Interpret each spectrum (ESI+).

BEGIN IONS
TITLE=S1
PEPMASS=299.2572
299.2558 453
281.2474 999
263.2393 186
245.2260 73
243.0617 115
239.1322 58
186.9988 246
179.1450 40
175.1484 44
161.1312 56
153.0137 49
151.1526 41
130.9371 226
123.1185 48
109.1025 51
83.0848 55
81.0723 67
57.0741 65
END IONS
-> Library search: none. Tentative formulas, best first: C18H35O3+ 0.56. If C18H35O3+: peaks explained: 281.2474 C18H33O2+, 245.2260 C18H29+, 83.0848 C6H11+. Mass differences fit H2O to 281.2474. It comes off at 60 s.

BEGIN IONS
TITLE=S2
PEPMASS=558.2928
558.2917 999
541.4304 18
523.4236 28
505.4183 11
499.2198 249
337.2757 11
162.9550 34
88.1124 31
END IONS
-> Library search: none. Formula: undetermined. Mass differences fit C3H9N to 499.2198. Fragments with one fitting formula: 88.1124 C5H14N+. It comes off at 74 s.

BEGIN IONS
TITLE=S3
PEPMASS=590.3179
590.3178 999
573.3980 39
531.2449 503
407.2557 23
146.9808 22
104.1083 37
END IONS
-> Probably LPC 22:6, C30H50NO7P, as [M+Na]+. It comes off at 77 s.
Fragment ions: 146.9808 C2H5NaO4P+; 531.2449 C27H41NaO7P+ (loss of C3H9N); 590.3178 precursor

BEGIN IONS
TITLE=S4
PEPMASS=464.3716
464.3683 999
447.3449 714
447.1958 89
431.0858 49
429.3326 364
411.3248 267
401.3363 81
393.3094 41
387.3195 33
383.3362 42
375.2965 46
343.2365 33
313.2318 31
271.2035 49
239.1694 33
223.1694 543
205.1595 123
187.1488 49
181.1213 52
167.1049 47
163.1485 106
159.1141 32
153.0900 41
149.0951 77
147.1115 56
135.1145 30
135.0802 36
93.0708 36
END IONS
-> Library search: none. Formula: undetermined. Mass differences fit NH3 to 447.3449. Fragments with one fitting formula: 163.1485 C12H19+, 93.0708 C7H9+. It comes off at 96 s.

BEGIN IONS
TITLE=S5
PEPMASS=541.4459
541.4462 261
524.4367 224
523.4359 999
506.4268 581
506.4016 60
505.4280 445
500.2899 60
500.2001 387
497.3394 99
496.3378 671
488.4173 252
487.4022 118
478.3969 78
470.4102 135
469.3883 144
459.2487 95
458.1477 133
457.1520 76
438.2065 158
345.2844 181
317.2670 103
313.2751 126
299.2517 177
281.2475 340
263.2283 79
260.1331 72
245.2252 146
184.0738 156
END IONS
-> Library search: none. Formula: undetermined. Mass differences fit H2O to 523.4359, 2 H2O to 505.4280. It comes off at 99 s.

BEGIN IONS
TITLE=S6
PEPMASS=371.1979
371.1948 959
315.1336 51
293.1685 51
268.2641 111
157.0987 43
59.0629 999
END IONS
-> Tentative composition C21H27N2O4+. Another ion of the same compound would help confirm this. It comes off at 61 s.

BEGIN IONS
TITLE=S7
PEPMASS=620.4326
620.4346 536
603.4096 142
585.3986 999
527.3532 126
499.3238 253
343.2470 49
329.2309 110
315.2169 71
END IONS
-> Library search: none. Formula: undetermined. Mass differences fit NH3 to 603.4096, H2O + NH3 to 585.3986. It comes off at 69 s.

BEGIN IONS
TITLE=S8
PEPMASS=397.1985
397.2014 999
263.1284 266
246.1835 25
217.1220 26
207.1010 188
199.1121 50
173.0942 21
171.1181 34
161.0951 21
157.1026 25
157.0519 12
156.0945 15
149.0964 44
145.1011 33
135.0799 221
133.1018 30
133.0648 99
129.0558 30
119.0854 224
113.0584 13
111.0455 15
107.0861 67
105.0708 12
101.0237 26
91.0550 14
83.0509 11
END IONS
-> Tentative composition C24H29O5+. It comes off at 68 s.
Structure candidates for C24H30O6 [M+H-H2O]+, most likely first: Dimethyldibenzylidene sorbitol, Cc1ccc(C2OC3COC(c4ccc(C)c(C)c4)OC3C(C(O)CO)O2)cc1C: 0.10; Cc1cc(C)cc(C2OC3COC(c4cc(C)cc(C)c4)OC3C(C(O)CO)O2)c1: 0.03; none of these: 0.87
Fragment ions: 91.0550 C7H7+; 101.0237 C4H5O3+; 105.0708 C8H9+; 107.0861 C8H11+; 119.0854 C9H11+; 133.0648 C9H9O+; 133.1018 C10H13+; 135.0799 C9H11O+; 145.1011 C11H13+; 149.0964 C10H13O+; 161.0951 C11H13O+; 199.1121 C14H15O+ (loss of C10H14O4); 207.1010 C12H15O3+ (loss of C12H14O2); 217.1220 C14H17O2+ (loss of C10H12O3); 263.1284 C15H19O4+ (loss of C9H10O); 397.2014 precursor

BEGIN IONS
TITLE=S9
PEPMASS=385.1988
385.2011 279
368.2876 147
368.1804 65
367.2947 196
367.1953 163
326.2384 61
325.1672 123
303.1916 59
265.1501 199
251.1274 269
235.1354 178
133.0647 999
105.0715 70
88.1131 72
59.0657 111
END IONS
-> Tentative composition C23H29O5+. This scan alone may not settle the call. It comes off at 61 s.
Fragment ions: 133.0647 C9H9O+; 251.1274 C14H19O4+ (loss of C9H10O); 385.2011 precursor

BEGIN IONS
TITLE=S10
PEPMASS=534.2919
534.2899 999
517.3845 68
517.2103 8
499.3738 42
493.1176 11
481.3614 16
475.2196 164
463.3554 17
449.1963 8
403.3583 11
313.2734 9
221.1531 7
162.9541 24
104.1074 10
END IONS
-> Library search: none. Formula: undetermined. Mass differences fit C3H9N to 475.2196. Fragments with one fitting formula: 104.1074 C5H14NO+. It comes off at 92 s.

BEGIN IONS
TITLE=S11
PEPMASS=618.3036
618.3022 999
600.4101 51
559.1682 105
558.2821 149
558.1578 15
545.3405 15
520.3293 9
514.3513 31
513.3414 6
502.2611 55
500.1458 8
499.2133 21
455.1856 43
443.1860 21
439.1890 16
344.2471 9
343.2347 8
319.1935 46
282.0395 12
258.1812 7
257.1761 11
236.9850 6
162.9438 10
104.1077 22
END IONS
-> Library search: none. Formula: undetermined. Mass differences fit C2H4O2 to 558.2821. Fragments with one fitting formula: 104.1077 C5H14NO+. It comes off at 77 s.

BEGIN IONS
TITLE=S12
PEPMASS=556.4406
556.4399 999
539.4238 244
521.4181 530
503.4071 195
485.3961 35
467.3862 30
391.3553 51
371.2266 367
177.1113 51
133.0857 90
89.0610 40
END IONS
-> Ion formula C28H62NO9+; adduct and structure open. It comes off at 94 s.

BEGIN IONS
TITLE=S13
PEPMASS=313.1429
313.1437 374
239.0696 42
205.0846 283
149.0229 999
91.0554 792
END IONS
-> [M+H]+ of C19H20O4; probably Benzyl butyl phthalate, CCCCOC(=O)c1ccccc1C(=O)OCc1ccccc1 or a near isomer. Likely class: Benzene and substituted derivatives. It comes off at 60 s.
Structure candidates for C19H20O4 [M+H]+, most likely first: Benzyl butyl phthalate, CCCCOC(=O)c1ccccc1C(=O)OCc1ccccc1: 0.45; none of these: 0.55
Fragment ions: 149.0229 C8H5O3+ (loss of C11H16O); 205.0846 C12H13O3+ (loss of C7H8O); 239.0696 C15H11O3+ (loss of C4H10O); 313.1437 precursor

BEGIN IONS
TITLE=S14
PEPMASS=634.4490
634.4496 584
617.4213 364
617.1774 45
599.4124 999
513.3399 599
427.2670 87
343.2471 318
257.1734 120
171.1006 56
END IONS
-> C33H64NO10+; most likely C33H60O10 as [M+NH4]+. No structure assigned. It comes off at 67 s.
Structure candidates for C33H60O10 [M+NH4]+, most likely first: CC(C)(CO)COC(=O)CCCCCCCC(=O)OCC(C)(C)COC(=O)CCCCCCCC(=O)OCC(C)(C)CO (in silico): 0.17; none of these: 0.83
Fragment ions: 171.1006 C9H15O3+; 257.1734 C14H25O4+; 343.2471 C19H35O5+; 599.4124 C33H59O9+ (loss of H2O + NH3); 634.4496 precursor

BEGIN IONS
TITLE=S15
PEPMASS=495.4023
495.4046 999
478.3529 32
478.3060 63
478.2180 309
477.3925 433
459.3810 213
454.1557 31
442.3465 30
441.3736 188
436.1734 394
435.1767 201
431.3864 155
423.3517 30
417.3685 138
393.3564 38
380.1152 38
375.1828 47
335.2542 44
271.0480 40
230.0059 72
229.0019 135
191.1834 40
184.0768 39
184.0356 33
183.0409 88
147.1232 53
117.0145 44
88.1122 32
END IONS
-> Tentative composition C30H55O5+. This scan alone may not settle the call. It comes off at 98 s.

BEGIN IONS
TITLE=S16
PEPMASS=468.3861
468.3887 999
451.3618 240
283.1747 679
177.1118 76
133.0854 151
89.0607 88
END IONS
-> Tentatively Hexaethylene glycol monododecyl ether, CCCCCCCCCCCCOCCOCCOCCOCCOCCOCCO or a related isomer (C24H50O7, [M+NH4]+). Likely class: Organooxygen compounds. It comes off at 98 s.
Structure candidates for C24H50O7 [M+NH4]+, most likely first: Hexaethylene glycol monododecyl ether, CCCCCCCCCCCCOCCOCCOCCOCCOCCOCCO: 0.27; CCCCCCCCCCC(C)OCCOCCOCCOCCOCCOCCO (in silico): 0.04; CCCCCCCC(CCCC)OCCOCCOCCOCCOCCOCCO: 0.03; none of these: 0.66
Fragment ions: 283.1747 C12H27O7+ (loss of C12H27N); 451.3618 C24H51O7+ (loss of NH3); 468.3887 precursor

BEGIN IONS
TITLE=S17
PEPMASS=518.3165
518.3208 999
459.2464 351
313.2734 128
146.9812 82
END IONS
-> A weak lead: LPC 16:0, C24H50NO7P, [M+Na]+. It comes off at 90 s.
Fragment ions: 146.9812 C2H5NaO4P+; 313.2734 C19H37O3+; 459.2464 C21H41NaO7P+ (loss of C3H9N); 518.3208 precursor

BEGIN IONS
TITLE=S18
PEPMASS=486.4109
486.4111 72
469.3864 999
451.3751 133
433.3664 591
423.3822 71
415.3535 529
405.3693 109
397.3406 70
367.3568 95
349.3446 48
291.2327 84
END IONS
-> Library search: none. Formula: undetermined. Mass differences fit NH3 to 469.3864, H2O + NH3 to 451.3751. It comes off at 83 s.

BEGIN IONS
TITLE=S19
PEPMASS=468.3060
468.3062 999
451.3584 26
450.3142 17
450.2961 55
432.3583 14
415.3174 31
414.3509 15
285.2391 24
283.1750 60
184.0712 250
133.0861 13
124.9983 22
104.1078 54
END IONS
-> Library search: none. Formula: undetermined. Mass differences fit H2O to 450.2961. Fragments with one fitting formula: 133.0861 C6H13O3+, 104.1078 C5H14NO+. Possible markers: 104.1078 (choline). It comes off at 66 s.

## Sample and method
Source: Homo sapiens
Method: positive mode
Material: postmortem serum
Clinical group: Sudden Infant Death Syndrome
Data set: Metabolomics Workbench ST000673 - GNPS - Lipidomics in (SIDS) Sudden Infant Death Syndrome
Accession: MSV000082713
